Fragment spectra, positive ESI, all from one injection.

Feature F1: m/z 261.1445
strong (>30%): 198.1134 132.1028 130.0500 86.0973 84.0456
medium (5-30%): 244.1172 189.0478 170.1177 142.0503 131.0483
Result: Ion formula C11H21N2O5+; adduct and structure open. Likely class: Carboxylic acids and derivatives. Elutes at 1.0 min.
Peak formulas, by exact mass: 86.0973 C5H12N+; 130.0500 C5H8NO3+; 132.1028 C6H14NO2+; 142.0503 C6H8NO3+; 170.1177 C9H16NO2+; 198.1134 C10H16NO3+

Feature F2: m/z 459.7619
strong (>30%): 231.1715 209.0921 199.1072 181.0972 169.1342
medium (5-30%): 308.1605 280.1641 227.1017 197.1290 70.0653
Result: Fragments with one fitting formula: 169.1342 C9H17N2O+, 70.0653 C4H8N+. Possible markers: 70.0653 (proline immonium). Elutes at 3.4 min.

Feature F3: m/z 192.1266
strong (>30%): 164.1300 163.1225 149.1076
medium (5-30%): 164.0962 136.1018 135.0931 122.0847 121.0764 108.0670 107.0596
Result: Neutral losses: C2H4 to 164.0962. Fragments with one fitting formula: 149.1076 C9H13N2+, 121.0764 C7H9N2+. Elutes at 3.8 min.

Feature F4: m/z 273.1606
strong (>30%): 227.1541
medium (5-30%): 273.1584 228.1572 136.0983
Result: C16H21N2O2+; most likely C16H20N2O2 as [M+H]+. No structure assigned. A better scan would help confirm this. Elutes at 3.9 min.
Structure candidates for C16H20N2O2 [M+H]+, most likely first: CC(C)CC1NC(C(=O)O)Cc2c1[nH]c1ccccc21 (18%); CCCCC1NC(C(=O)O)Cc2c1[nH]c1ccccc21 (4%); CC(C)=CCc1[nH]c2ccccc2c1CC(N)C(=O)O (3%); none of these (75%)
Peak formulas, by exact mass: 227.1541 C15H19N2+; 273.1584 C16H21N2O2+ precursor

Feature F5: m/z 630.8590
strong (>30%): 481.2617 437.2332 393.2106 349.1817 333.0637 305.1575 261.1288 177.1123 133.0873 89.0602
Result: Fragments with one fitting formula: 89.0602 C4H9O2+. Possible markers: 89.0602 (polyethylene glycol unit). Elutes at 4.4 min.

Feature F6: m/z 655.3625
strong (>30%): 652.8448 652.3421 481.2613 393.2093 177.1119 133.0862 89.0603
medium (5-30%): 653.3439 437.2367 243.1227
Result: Fragments with one fitting formula: 133.0862 C6H13O3+, 89.0603 C4H9O2+. Possible markers: 133.0862 (polyethylene glycol unit), 89.0603 (polyethylene glycol unit). Elutes at 4.4 min.

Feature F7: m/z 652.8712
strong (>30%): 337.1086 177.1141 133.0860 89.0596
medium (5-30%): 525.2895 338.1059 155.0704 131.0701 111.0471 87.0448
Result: Fragments with one fitting formula: 155.0704 C8H11O3+, 133.0860 C6H13O3+, 131.0701 C6H11O3+, 89.0596 C4H9O2+. Possible markers: 133.0860 (polyethylene glycol unit), 89.0596 (polyethylene glycol unit). Elutes at 4.4 min.

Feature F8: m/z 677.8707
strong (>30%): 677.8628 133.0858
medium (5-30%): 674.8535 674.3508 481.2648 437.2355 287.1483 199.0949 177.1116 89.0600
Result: Fragments with one fitting formula: 133.0858 C6H13O3+, 89.0600 C4H9O2+. Possible markers: 133.0858 (polyethylene glycol unit), 89.0600 (polyethylene glycol unit). Elutes at 4.5 min.

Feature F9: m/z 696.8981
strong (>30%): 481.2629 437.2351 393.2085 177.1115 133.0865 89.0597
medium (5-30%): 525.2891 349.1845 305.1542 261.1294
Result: Fragments with one fitting formula: 133.0865 C6H13O3+, 89.0597 C4H9O2+. Possible markers: 133.0865 (polyethylene glycol unit), 89.0597 (polyethylene glycol unit). Elutes at 4.5 min.

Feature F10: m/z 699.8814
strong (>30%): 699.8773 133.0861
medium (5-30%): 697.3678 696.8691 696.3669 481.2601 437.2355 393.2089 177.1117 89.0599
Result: Fragments with one fitting formula: 133.0861 C6H13O3+, 89.0599 C4H9O2+. Possible markers: 133.0861 (polyethylene glycol unit), 89.0599 (polyethylene glycol unit). Elutes at 4.5 min.

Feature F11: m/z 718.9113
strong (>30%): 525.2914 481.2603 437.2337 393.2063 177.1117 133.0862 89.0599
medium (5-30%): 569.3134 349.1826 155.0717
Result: Fragments with one fitting formula: 133.0862 C6H13O3+, 89.0599 C4H9O2+. Possible markers: 133.0862 (polyethylene glycol unit), 89.0599 (polyethylene glycol unit). Elutes at 4.5 min.

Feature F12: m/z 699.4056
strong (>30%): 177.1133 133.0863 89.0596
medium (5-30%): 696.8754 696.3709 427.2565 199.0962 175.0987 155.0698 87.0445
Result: Fragments with one fitting formula: 133.0863 C6H13O3+, 89.0596 C4H9O2+, 87.0445 C4H7O2+. Possible markers: 133.0863 (polyethylene glycol unit), 89.0596 (polyethylene glycol unit). Elutes at 4.5 min.

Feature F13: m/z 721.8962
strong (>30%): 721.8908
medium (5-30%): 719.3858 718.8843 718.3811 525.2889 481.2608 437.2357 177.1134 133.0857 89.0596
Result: Fragments with one fitting formula: 133.0857 C6H13O3+, 89.0596 C4H9O2+. Possible markers: 133.0857 (polyethylene glycol unit), 89.0596 (polyethylene glycol unit). Elutes at 4.5 min.

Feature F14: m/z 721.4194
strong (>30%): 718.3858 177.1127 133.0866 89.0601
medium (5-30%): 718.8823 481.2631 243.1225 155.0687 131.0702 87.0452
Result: Fragments with one fitting formula: 133.0866 C6H13O3+, 131.0702 C6H11O3+, 89.0601 C4H9O2+. Possible markers: 133.0866 (polyethylene glycol unit), 89.0601 (polyethylene glycol unit). Elutes at 4.5 min.

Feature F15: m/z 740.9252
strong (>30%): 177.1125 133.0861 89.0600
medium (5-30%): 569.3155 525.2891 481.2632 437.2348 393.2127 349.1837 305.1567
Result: Fragments with one fitting formula: 133.0861 C6H13O3+, 89.0600 C4H9O2+. Possible markers: 133.0861 (polyethylene glycol unit), 89.0600 (polyethylene glycol unit). Elutes at 4.5 min.

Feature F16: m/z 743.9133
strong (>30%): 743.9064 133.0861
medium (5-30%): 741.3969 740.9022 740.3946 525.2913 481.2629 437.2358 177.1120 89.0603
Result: Fragments with one fitting formula: 133.0861 C6H13O3+, 89.0603 C4H9O2+. Possible markers: 133.0861 (polyethylene glycol unit), 89.0603 (polyethylene glycol unit). Elutes at 4.5 min.

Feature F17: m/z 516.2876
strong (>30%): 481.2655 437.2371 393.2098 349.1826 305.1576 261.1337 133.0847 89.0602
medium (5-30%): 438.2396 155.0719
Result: Fragments with one fitting formula: 89.0602 C4H9O2+. Possible markers: 89.0602 (polyethylene glycol unit). Elutes at 4.6 min.

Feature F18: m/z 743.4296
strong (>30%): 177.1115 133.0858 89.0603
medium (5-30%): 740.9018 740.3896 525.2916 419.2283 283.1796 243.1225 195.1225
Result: Fragments with one fitting formula: 133.0858 C6H13O3+, 89.0603 C4H9O2+. Possible markers: 133.0858 (polyethylene glycol unit), 89.0603 (polyethylene glycol unit). Elutes at 4.6 min.

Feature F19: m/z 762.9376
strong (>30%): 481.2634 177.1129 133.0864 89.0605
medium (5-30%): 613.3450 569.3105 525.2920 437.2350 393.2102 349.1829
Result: Fragments with one fitting formula: 133.0864 C6H13O3+. Possible markers: 133.0864 (polyethylene glycol unit). Elutes at 4.6 min.

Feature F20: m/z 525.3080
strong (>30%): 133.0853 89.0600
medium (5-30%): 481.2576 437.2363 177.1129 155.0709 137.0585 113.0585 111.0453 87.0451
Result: Fragments with one fitting formula: 155.0709 C8H11O3+, 89.0600 C4H9O2+. Possible markers: 89.0600 (polyethylene glycol unit). Elutes at 4.6 min.

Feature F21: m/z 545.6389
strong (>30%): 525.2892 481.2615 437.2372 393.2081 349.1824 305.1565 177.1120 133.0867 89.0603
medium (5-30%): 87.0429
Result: Fragments with one fitting formula: 89.0603 C4H9O2+. Possible markers: 89.0603 (polyethylene glycol unit). Elutes at 4.6 min.

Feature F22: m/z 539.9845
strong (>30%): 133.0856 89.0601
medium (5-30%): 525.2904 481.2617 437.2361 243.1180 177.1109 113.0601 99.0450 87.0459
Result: Fragments with one fitting formula: 113.0601 C6H9O2+, 89.0601 C4H9O2+. Possible markers: 89.0601 (polyethylene glycol unit). Elutes at 4.6 min.

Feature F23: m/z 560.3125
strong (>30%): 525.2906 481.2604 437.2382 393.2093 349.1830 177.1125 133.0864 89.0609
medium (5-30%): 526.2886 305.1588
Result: Fragments with one fitting formula: 133.0864 C6H13O3+. Possible markers: 133.0864 (polyethylene glycol unit). Elutes at 4.6 min.

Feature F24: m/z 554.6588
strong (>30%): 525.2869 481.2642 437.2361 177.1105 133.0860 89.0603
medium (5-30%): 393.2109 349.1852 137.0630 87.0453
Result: Fragments with one fitting formula: 133.0860 C6H13O3+, 89.0603 C4H9O2+. Possible markers: 133.0860 (polyethylene glycol unit), 89.0603 (polyethylene glycol unit). Elutes at 4.6 min.

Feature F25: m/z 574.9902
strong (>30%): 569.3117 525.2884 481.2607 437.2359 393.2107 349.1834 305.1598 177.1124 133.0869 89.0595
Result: Fragments with one fitting formula: 89.0595 C4H9O2+. Possible markers: 89.0595 (polyethylene glycol unit). Elutes at 4.7 min.

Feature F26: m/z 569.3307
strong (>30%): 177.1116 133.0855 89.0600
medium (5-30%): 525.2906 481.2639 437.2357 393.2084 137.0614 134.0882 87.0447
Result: Fragments with one fitting formula: 89.0600 C4H9O2+, 87.0447 C4H7O2+. Possible markers: 89.0600 (polyethylene glycol unit). Elutes at 4.7 min.

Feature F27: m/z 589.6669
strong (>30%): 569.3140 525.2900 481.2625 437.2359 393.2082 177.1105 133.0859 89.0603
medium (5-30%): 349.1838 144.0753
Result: Fragments with one fitting formula: 133.0859 C6H13O3+, 89.0603 C4H9O2+. Possible markers: 133.0859 (polyethylene glycol unit), 89.0603 (polyethylene glycol unit). Elutes at 4.7 min.

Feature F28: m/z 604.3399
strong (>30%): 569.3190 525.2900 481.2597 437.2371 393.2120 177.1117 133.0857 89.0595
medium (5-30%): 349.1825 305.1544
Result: Fragments with one fitting formula: 133.0857 C6H13O3+, 89.0595 C4H9O2+. Possible markers: 133.0857 (polyethylene glycol unit), 89.0595 (polyethylene glycol unit). Elutes at 4.7 min.

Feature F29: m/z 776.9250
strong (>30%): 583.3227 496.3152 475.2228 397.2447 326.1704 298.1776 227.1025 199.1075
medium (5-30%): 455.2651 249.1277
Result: Unassigned. Elutes at 5.0 min.

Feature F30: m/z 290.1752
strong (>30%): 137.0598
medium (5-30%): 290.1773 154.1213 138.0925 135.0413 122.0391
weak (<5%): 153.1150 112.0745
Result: Ion formula C17H24NO3+; adduct and structure open. A better scan would help confirm this. Elutes at 5.2 min.
Peak formulas, by exact mass: 137.0598 C8H9O2+; 138.0925 C8H12NO+; 290.1773 C17H24NO3+ precursor

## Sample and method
Source given for the study: food metagenome
Acquired on: maXis
This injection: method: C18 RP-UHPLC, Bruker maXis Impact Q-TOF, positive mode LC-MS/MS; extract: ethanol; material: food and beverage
Dataset: Global Foodomics dataset 3500
Keywords: food
